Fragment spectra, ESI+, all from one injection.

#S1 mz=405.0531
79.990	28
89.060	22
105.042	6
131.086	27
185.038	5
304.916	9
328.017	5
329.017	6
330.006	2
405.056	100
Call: Ion formula probably C24H18ClS2+. This scan alone may not settle the call. Retention 725 s.

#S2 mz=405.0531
153.067	14
182.992	24
184.030	15
185.041	100	C12H9S+
216.987	32	C12H6ClS+
217.012	17
219.001	67
220.997	16
265.125	27
267.172	10
295.039	9
305.189	31
328.015	26	C18H13ClS2+•
328.373	8
Call: Ion formula probably C24H18ClS2+. This scan alone may not settle the call. (p = 0.69). Retention 726 s.

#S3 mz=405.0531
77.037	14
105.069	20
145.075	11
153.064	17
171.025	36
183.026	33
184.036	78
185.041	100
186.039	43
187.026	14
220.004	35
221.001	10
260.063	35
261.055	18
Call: Ion formula probably C24H18ClS2+. This scan alone may not settle the call. Retention 726 s.

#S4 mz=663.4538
57.071	7
251.043	10
327.078	19
495.264	47	C30H40O4P+
496.266	10
497.269	22
546.483	10
551.327	100	C34H48O4P+
552.336	27	C34H49O4P+•
607.389	93	C38H56O4P+
608.391	65
610.401	16
625.562	9
663.453	36	C42H64O4P+ precursor
Call: Ion formula C42H64O4P+; adduct and structure open. This scan alone may not settle the call. (p = 0.96). Retention 727 s.
Possible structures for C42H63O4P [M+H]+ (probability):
- 0.13 Tris(2,4-di-tert-butylphenyl)phosphate, CC(C)(C)c1ccc(OP(=O)(Oc2ccc(C(C)(C)C)cc2C(C)(C)C)Oc2ccc(C(C)(C)C)cc2C(C)(C)C)c(C(C)(C)C)c1
- 0.04 tris(2,6-ditert-butylphenyl) phosphate, CC(C)(C)c1cccc(C(C)(C)C)c1OP(=O)(Oc1c(C(C)(C)C)cccc1C(C)(C)C)Oc1c(C(C)(C)C)cccc1C(C)(C)C
- 0.83 other

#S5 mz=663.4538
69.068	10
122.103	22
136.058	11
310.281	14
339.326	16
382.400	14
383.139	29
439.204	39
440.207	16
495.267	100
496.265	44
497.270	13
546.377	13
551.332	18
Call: Tentatively Tris(2,4-di-tert-butylphenyl)phosphate, CC(C)(C)c1ccc(OP(=O)(Oc2ccc(C(C)(C)C)cc2C(C)(C)C)Oc2ccc(C(C)(C)C)cc2C(C)(C)C)c(C(C)(C)C)c1 or a related isomer (C42H63O4P, [M+H]+). Retention 727 s.

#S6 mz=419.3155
57.069	95	C4H9+
71.085	51	C5H11+
72.088	37
85.100	100	C6H13+
86.105	44
149.022	56	C8H5O3+
171.139	15
297.182	17
Call: C26H43O4+; most likely C26H42O4 as [M+H]+. No structure assigned. Class: Benzene and substituted derivatives. This scan alone may not settle the call. (p = 0.86). Retention 727 s.
Possible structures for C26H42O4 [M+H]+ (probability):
- 0.11 Diisononyl phthalate, CC(C)CCCCCCOC(=O)c1ccccc1C(=O)OCCCCCCC(C)C
- 0.04 Octyl decyl phthalate, CCCCCCCCCCOC(=O)c1ccccc1C(=O)OCCCCCCCC
- 0.03 2-octadecoxycarbonylbenzoic acid, CCCCCCCCCCCCCCCCCCOC(=O)c1ccccc1C(=O)O
- 0.82 other

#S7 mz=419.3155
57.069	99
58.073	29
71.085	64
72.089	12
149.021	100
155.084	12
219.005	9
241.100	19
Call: Ion formula C26H43O4+; adduct and structure open. This scan alone may not settle the call. Some main peaks are unassigned, so the spectrum may be mixed. Retention 727 s.

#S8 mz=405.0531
95.046	7
262.081	15	C18H14S+•
328.016	40	C18H13ClS2+•
329.011	5
349.157	4
360.179	18
405.052	100	C24H18ClS2+ precursor
Call: Ion formula probably C24H18ClS2+. This scan alone may not settle the call. (p = 0.74). Retention 728 s.

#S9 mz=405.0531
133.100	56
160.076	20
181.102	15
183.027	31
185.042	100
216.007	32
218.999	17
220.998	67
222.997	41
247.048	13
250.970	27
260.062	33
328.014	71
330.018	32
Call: Ion formula probably C24H18ClS2+. This scan alone may not settle the call. Retention 728 s.

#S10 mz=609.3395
83.084	77	C6H11+
146.086	2
272.231	47
311.293	26
374.293	17
609.337	100	C32H45N6O6+ precursor
Call: Ion formula probably C32H45N6O6+. This scan alone may not settle the call. (p = 0.68). Retention 729 s.

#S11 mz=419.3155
57.069	40	C4H9+
71.084	100	C5H11+
72.087	48
85.101	47	C6H13+
86.104	39
149.023	92	C8H5O3+
221.135	20
335.202	3
374.302	36
Call: C26H43O4+; most likely C26H42O4 as [M+H]+. No structure assigned. This scan alone may not settle the call. (p = 0.92). Retention 729 s.
Possible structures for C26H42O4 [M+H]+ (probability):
- 0.42 Diisononyl phthalate, CC(C)CCCCCCOC(=O)c1ccccc1C(=O)OCCCCCCC(C)C
- 0.06 Bis(3,5,5-trimethylhexyl) phthalate, CC(CCOC(=O)c1ccccc1C(=O)OCCC(C)CC(C)(C)C)CC(C)(C)C
- 0.05 bis(3,3,5-trimethylhexyl) benzene-1,2-dicarboxylate, CC(C)CC(C)(C)CCOC(=O)c1ccccc1C(=O)OCCC(C)(C)CC(C)C
- 0.04 CC(C)CCCCCCCOC(=O)c1ccccc1C(=O)OCCCCCC(C)C
- 0.43 other

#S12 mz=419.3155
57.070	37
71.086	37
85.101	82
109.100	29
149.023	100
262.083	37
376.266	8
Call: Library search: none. Candidate ion formulas, none certain: C26H43O4+ 0.77. If right, neutral C26H42O4, [M+H]+. Assuming C26H43O4+: peaks explained: 149.023 C8H5O3+, 85.101 C6H13+, 71.086 C5H11+, 57.070 C4H9+. Retention 730 s.

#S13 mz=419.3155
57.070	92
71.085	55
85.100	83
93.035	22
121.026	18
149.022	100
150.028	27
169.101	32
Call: Ion formula C26H43O4+; adduct and structure open. This scan alone may not settle the call. Retention 730 s.

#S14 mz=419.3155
57.071	6	C4H9+
93.034	5	C6H5O+
107.086	6	C8H11+
111.078	11
128.064	7
149.023	100	C8H5O3+
210.123	9
289.151	18
Call: Tentatively Diisononyl phthalate, CC(C)CCCCCCOC(=O)c1ccccc1C(=O)OCCCCCCC(C)C or a related isomer (C26H42O4, [M+H]+). Class: Benzene and substituted derivatives. (p = 0.65). Retention 730 s.
Possible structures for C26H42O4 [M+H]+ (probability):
- 0.26 Diisononyl phthalate, CC(C)CCCCCCOC(=O)c1ccccc1C(=O)OCCCCCCC(C)C
- 0.05 Dinonyl phthalate, CCCCCCCCCOC(=O)c1ccccc1C(=O)OCCCCCCCCC
- 0.05 Octyl decyl phthalate, CCCCCCCCCCOC(=O)c1ccccc1C(=O)OCCCCCCCC
- 0.64 other

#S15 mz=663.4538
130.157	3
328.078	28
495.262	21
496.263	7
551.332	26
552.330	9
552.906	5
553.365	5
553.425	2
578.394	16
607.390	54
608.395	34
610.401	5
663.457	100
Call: Ion formula C42H64O4P+; adduct and structure open. This scan alone may not settle the call. Retention 730 s.

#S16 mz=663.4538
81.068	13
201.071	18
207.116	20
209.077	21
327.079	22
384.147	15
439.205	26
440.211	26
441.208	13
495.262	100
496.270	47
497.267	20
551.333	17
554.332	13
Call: Ion formula C42H64O4P+; adduct and structure open. Retention 730 s.

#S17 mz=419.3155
57.070	84	C4H9+
71.085	100	C5H11+
72.086	33
149.021	62
219.114	37
223.206	11	C15H27O+
262.082	30
283.259	9
359.181	13
Call: C26H43O4+; most likely C26H42O4 as [M+H]+. No structure assigned. Class: Benzene and substituted derivatives. This scan alone may not settle the call. (p = 0.93). Retention 731 s.

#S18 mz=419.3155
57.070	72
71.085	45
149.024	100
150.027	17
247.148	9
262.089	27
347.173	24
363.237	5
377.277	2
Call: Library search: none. Candidate ion formulas, none certain: C26H43O4+ 0.70. If right, neutral C26H42O4, [M+H]+. Assuming C26H43O4+: fragments: 149.024 C8H5O3+, 71.085 C5H11+, 57.070 C4H9+. Retention 731 s.

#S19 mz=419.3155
57.070	14	C4H9+
58.073	27
65.037	14
69.070	16	C5H9+
94.038	13
122.030	18
149.024	100	C8H5O3+
151.054	22	C12H7+
Call: C26H43O4+; most likely C26H42O4 as [M+H]+. No structure assigned. Class: Benzene and substituted derivatives. (p = 0.88). Retention 731 s.
Possible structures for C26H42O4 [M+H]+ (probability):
- 0.09 Octyl decyl phthalate, CCCCCCCCCCOC(=O)c1ccccc1C(=O)OCCCCCCCC
- 0.06 Diisononyl phthalate, CC(C)CCCCCCOC(=O)c1ccccc1C(=O)OCCCCCCC(C)C
- 0.05 2-octadecoxycarbonylbenzoic acid, CCCCCCCCCCCCCCCCCCOC(=O)c1ccccc1C(=O)O
- 0.04 Dinonyl phthalate, CCCCCCCCCOC(=O)c1ccccc1C(=O)OCCCCCCCCC
- 0.76 other

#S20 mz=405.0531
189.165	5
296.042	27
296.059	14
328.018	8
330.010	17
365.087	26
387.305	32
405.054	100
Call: Ion formula probably C24H18ClS2+. This scan alone may not settle the call. Retention 732 s.

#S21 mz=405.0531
57.069	94	C4H9+
141.069	10	C11H9+
152.062	39	C12H8+•
184.035	74	C12H8S+•
185.042	28	C12H9S+
186.023	47	C12H7Cl+•
217.016	19
219.002	100	C12H8ClS+
221.000	15
246.048	10	C17H10S+•
261.070	25
328.020	23
330.018	23
331.015	36
Call: C24H18ClS2+; most likely C24H18ClS2 as [M]+. No structure assigned. This scan alone may not settle the call. (p = 0.71). Retention 732 s.

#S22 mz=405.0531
55.054	5	C4H7+
139.009	14
139.054	14	C11H7+
152.060	22
153.063	17
175.030	7
184.034	100	C12H8S+•
185.041	34	C12H9S+
186.114	12
187.035	9
199.110	16
217.014	4	C12H9S2+
246.090	16
252.967	6
Call: Ion formula probably C24H18ClS2+. This scan alone may not settle the call. (p = 0.74). Retention 732 s.

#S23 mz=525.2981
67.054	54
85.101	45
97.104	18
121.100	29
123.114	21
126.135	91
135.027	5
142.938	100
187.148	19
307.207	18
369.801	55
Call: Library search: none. No confident formula. Fragments with one fitting formula: 85.101 C6H13+, 67.054 C5H7+. Retention 733 s.

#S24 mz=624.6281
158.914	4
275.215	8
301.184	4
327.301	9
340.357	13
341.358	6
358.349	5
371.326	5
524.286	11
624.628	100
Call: Ion formula probably C40H82NO3+. Retention 735 s.

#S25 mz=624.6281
55.054	22	C4H7+
85.101	3
88.075	28	C4H10NO+
177.092	17
284.260	16	C17H34NO2+
296.334	5
311.294	100	C20H39O2+
312.297	13
340.357	84	C22H46NO+
341.361	61
341.911	5
342.358	14
351.212	22
624.635	21	C40H82NO3+ precursor
Call: Tentatively 2-[2-hydroxyethyl(octadecyl)amino]ethyl octadecanoate, CCCCCCCCCCCCCCCCCCN(CCO)CCOC(=O)CCCCCCCCCCCCCCCCC or a related isomer (C40H81NO3, [M+H]+). Class: Fatty Acyls. (p = 0.67). Retention 735 s.
Possible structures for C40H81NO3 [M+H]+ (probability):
- 0.67 2-[2-hydroxyethyl(octadecyl)amino]ethyl octadecanoate, CCCCCCCCCCCCCCCCCCN(CCO)CCOC(=O)CCCCCCCCCCCCCCCCC
- 0.33 other

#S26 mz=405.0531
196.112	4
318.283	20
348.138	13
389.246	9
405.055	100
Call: Ion formula probably C24H18ClS2+. This scan alone may not settle the call. Retention 736 s.

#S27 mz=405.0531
69.069	28
77.039	36	C6H5+
91.055	18	C7H7+
122.066	19
141.069	34
177.026	30
184.033	100	C12H8S+•
217.993	22
219.004	36	C12H8ClS+
228.088	38
250.974	26	C12H8ClS2+
252.969	26
260.064	17	C18H12S+•
261.073	37	C18H13S+
Call: Ion formula probably C24H18ClS2+. This scan alone may not settle the call. (p = 0.81). Retention 736 s.

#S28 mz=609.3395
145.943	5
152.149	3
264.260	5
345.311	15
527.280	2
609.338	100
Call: Ion formula probably C32H45N6O6+. This scan alone may not settle the call. Retention 736 s.

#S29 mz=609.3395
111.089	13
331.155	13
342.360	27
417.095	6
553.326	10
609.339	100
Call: Ion formula probably C32H45N6O6+. This scan alone may not settle the call. Retention 736 s.

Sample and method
Species: Tunicata
Acquired on: 6545 Q-TOF LC/MS
Preparation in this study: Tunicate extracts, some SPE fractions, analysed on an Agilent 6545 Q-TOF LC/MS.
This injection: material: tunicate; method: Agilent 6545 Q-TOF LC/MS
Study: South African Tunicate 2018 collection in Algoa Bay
